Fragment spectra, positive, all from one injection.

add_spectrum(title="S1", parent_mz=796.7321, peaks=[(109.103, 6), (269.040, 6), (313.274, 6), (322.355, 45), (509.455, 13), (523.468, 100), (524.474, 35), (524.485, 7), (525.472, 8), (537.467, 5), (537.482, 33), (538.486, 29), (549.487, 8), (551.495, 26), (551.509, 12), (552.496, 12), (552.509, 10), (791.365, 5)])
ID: Ion formula probably C49H98NO6+. This scan alone may not settle the call. It comes off at 952 s. Collision energy 15.

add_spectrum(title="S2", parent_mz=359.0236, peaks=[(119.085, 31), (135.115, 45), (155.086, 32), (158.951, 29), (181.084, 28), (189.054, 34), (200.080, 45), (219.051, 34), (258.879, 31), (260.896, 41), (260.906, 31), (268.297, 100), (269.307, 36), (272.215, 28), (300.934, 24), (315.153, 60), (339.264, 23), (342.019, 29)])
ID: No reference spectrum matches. No confident formula. By mass alone: 155.086 C12H11+. The spectrum may be mixed. It comes off at 830 s. Collision energy 15.

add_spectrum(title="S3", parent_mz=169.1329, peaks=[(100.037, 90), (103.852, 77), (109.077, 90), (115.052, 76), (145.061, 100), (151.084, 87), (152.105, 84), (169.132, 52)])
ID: Ion formula C9H17N2O+; adduct and structure open. This scan alone may not settle the call. Some main peaks are unassigned, so the spectrum may be mixed. It comes off at 1063 s. Collision energy 15.

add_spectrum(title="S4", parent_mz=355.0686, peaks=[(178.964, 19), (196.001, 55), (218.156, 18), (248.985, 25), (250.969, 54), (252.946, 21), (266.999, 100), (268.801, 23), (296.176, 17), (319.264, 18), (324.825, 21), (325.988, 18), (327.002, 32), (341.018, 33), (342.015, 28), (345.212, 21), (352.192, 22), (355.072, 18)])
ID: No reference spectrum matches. No confident formula. It comes off at 1147 s. Collision energy 15.

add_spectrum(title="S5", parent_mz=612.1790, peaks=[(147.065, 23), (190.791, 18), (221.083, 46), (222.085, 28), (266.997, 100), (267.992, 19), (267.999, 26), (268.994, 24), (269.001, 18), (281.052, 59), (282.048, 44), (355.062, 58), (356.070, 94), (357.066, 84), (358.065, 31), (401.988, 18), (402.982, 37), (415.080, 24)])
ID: Likely siloxane background ion. This scan alone may not settle the call. Confidence 0.93. It comes off at 1195 s. Collision energy 15.

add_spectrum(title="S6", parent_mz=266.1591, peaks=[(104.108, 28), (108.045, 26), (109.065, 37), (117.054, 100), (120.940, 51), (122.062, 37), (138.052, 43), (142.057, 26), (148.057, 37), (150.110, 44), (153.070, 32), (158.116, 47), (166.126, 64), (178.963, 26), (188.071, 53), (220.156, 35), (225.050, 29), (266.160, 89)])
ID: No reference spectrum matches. No confident formula. Mass differences fit CH2O2 to 220.156, C6H10O5 to 104.108. By mass alone: 117.054 C5H9O3+, 108.045 C6H6NO+, 104.108 C5H14NO+. Often a marker: 104.108 (choline); isomers are possible. It comes off at 887 s. Collision energy 15.

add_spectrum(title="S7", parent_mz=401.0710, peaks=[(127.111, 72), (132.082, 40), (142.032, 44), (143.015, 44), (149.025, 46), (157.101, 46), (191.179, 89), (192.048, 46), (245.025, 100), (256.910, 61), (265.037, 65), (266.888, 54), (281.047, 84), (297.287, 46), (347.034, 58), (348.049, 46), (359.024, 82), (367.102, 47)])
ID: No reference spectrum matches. No confident formula. Mass differences fit C3H6 to 359.024. By mass alone: 132.082 C9H10N+. It comes off at 908 s. Collision energy 15.

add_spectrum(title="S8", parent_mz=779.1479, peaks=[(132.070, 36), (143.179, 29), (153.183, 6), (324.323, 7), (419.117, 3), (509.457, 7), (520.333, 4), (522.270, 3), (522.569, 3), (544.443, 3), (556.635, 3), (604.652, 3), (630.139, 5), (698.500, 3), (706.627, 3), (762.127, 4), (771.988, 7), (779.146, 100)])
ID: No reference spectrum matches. No confident formula. Mass differences fit NH3 to 762.127. By mass alone: 143.179 C10H23+. It comes off at 1432 s. Collision energy 15.

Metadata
Instrument: Waters SYNAPT G2-S
